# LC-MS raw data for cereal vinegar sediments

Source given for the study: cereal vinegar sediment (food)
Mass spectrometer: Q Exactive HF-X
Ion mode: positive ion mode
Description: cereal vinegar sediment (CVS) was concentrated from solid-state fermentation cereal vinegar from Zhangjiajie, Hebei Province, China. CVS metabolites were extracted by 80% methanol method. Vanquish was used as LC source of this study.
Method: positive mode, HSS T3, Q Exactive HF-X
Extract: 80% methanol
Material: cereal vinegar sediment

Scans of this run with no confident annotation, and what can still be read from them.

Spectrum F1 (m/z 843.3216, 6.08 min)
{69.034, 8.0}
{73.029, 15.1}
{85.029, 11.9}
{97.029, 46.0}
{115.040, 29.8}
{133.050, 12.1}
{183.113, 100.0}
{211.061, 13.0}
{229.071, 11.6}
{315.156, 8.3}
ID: Low-mass fragments fit 133.050 C5H9O4+, 115.040 C5H7O3+, 97.029 C5H5O2+, 85.029 C4H5O2+, 73.029 C3H5O2+, 69.034 C4H5O+.

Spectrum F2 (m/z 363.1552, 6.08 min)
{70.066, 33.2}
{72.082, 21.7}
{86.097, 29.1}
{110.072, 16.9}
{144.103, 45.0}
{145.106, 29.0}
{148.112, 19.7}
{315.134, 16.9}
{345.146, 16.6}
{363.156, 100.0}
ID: Tentative composition C18H23N2O6+.
Annotated peaks: 70.066: C4H8N+; 72.082: C4H10N+; 86.097: C5H12N+; 144.103: C7H14NO2+; 148.112: C10H14N+; 315.134: C17H19N2O4+; 345.146: C18H21N2O5+; 363.156: C18H23N2O6+ precursor

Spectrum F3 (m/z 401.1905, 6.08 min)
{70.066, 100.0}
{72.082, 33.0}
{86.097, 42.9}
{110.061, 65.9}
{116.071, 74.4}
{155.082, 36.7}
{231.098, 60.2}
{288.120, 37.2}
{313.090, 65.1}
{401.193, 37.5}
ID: Tentative composition C18H29N2O8+. Another ion of the same compound would help confirm this.
Annotated peaks: 70.066: C4H8N+; 72.082: C4H10N+; 86.097: C5H12N+; 110.061: C6H8NO+; 116.071: C5H10NO2+; 155.082: C7H11N2O2+; 231.098: C9H15N2O5+; 401.193: C18H29N2O8+ precursor
